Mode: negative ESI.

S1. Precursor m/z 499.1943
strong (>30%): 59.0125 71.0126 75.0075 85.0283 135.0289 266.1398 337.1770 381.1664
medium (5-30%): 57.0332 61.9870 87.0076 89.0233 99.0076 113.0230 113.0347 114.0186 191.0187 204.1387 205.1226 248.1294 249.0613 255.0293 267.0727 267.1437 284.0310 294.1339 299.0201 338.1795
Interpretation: No formula scored well. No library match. Collision energy 27.5.

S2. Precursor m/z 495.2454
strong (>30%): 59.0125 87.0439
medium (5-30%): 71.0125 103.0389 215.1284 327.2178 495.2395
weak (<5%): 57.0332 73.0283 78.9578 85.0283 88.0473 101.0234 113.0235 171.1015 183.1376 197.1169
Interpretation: The ion is C22H39O12-. Collision energy 27.5.

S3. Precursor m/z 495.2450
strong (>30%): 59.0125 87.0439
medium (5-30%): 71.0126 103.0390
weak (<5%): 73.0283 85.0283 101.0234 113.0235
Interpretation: The ion is C22H39O12-. Collision energy 27.5.

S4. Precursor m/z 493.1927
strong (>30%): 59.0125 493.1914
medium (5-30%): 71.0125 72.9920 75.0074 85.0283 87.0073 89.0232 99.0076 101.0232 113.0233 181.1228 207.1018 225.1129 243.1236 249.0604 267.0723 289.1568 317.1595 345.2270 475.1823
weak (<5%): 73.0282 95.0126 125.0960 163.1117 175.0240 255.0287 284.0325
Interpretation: Losses from the precursor: H2O to 475.1823. No formula scored well. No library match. Collision energy 27.5.

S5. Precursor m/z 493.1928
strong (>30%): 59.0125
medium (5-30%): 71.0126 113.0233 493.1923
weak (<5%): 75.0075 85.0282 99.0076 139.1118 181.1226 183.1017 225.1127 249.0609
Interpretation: Formula candidates: C22H29N4O9- (score 0.12, explains 85%). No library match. Collision energy 27.5.

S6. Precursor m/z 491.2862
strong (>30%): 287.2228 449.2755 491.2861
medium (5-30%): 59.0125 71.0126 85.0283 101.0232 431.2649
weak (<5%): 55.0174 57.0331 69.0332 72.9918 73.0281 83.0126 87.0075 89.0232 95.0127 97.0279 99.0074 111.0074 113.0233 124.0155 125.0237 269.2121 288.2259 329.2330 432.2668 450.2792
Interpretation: Losses from the precursor: C2H2O to 449.2755, C2H4O2 to 431.2649. No formula scored well. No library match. Collision energy 27.5.

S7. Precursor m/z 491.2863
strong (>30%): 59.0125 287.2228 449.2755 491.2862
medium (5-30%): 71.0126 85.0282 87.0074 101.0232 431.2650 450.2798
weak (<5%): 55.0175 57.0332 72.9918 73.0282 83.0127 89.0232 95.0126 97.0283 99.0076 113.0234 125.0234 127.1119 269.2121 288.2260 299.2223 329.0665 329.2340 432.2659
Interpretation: Losses from the precursor: C2H2O to 449.2755, C2H4O2 to 431.2650. No formula scored well. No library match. Collision energy 27.5.

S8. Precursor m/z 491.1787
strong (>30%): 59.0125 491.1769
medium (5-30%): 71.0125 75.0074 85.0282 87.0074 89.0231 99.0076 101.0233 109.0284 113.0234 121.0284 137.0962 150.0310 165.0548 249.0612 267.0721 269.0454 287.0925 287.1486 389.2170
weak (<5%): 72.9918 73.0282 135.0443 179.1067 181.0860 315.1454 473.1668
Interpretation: Small ions: 150.0310 C6H4N3O2-. Formula candidates: C22H27N4O9- (score 0.24, explains 97%). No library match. Collision energy 27.5.

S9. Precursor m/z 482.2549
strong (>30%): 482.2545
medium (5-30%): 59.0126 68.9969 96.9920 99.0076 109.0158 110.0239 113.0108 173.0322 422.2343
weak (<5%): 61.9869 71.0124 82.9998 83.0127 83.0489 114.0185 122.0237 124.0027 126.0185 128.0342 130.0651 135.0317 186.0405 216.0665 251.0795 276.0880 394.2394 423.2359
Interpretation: Ion formula probably C28H36NO6-. Collision energy 27.5.

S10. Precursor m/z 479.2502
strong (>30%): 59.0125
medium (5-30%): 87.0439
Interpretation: Ion formula probably C22H39O11-. Collision energy 27.5.

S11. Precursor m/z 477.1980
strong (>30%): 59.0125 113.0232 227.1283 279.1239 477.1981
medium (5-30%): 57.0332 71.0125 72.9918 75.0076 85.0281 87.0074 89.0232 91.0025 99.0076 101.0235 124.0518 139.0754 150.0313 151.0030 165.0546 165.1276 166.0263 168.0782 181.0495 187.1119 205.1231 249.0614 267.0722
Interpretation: Ion formula probably C21H33O12-. This spectrum alone may not be enough to confirm it. Collision energy 27.5.

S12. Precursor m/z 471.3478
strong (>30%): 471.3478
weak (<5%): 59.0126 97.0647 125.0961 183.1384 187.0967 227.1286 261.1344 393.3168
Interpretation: Ion formula probably C30H47O4-. Collision energy 27.5.

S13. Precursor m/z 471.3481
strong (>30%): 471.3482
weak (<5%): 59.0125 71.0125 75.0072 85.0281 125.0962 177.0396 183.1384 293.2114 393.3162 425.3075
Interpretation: Ion formula probably C30H47O4-. Collision energy 27.5.

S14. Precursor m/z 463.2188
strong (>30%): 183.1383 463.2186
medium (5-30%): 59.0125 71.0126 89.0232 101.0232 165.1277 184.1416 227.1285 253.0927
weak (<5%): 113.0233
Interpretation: Ion formula probably C21H35O11-. This spectrum alone may not be enough to confirm it. Confidence 0.55. Collision energy 27.5.
Peak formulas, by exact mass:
- 165.1277 = C11H17O-
- 183.1383 = C11H19O2-
- 227.1285 = C12H19O4-
- 253.0927 = C9H17O8-
- 463.2186 = precursor

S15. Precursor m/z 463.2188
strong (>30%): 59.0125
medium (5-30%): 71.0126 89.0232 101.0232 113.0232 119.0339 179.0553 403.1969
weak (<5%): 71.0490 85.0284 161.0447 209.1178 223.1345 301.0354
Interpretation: Ion formula probably C21H35O11-. This spectrum alone may not be enough to confirm it. Collision energy 27.5.

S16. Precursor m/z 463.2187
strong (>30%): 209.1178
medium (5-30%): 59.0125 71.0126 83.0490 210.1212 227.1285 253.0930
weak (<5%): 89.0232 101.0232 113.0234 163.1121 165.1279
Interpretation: Ion formula probably C21H35O11-. This spectrum alone may not be enough to confirm it. Confidence 0.57. Collision energy 27.5.
Peak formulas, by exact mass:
- 209.1178 = C12H17O3-
- 227.1285 = C12H19O4-
- 253.0930 = C9H17O8-

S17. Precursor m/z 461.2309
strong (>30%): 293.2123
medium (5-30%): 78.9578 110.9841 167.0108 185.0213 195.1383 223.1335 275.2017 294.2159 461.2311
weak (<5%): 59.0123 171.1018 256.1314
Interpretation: C22H38O8P-; most likely C22H39O8P as [M-H]-. No structure assigned. Class: Glycerophospholipids. Confidence 0.86. Collision energy 27.5.
Candidates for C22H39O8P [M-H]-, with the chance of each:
- CCC=CCC1OC1CC=CCCCCCCCC(=O)OCC(O)COP(=O)(O)OC (in silico) 0.15
- CCCCCC(=O)C=CC=CCCCCCCCC(=O)OCC(O)COP(=O)(O)OC (in silico) 0.07
- none of these 0.78
Peak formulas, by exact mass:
- 167.0108 = C4H8O5P-
- 171.1018 = C9H15O3-
- 185.0213 = C4H10O6P-
- 195.1383 = C12H19O2-
- 223.1335 = C13H19O3-
- 275.2017 = C18H27O2-
- 293.2123 = C18H29O3-
- 461.2311 = precursor

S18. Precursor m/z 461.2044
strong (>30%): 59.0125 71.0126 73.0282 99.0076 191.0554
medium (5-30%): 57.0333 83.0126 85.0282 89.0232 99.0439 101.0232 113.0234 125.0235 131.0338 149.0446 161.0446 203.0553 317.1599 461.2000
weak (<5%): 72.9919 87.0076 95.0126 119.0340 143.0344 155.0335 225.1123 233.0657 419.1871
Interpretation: Formula candidates: C22H29N4O7- (score 0.21, explains 97%). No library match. Collision energy 27.5.

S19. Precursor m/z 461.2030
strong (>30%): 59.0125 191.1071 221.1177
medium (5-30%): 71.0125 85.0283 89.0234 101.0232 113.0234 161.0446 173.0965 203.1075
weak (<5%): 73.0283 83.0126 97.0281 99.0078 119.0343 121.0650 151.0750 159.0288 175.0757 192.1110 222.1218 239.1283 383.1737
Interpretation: C21H33O11-; most likely C21H34O11 as [M-H]-. No structure assigned. Collision energy 27.5.

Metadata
Species named by the depositors: Sesbania cannabina
Instrument: Q Exactive
Study: Reference metabolome of Sesbania cannabina, several tissues, redundant spectra removed
